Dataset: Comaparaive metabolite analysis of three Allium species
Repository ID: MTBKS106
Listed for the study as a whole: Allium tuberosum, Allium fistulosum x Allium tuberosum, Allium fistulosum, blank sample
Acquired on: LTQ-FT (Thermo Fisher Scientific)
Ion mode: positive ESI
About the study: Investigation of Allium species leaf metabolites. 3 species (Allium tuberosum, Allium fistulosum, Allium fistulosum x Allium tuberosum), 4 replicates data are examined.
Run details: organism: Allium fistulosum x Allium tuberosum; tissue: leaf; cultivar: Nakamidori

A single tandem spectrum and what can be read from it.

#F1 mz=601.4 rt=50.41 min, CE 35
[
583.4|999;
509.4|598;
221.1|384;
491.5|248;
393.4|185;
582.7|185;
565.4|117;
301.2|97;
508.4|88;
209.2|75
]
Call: Fragments: 509.4 C33H49O4+, 221.1 C17H17+. Ion formula probably C40H57O4+.
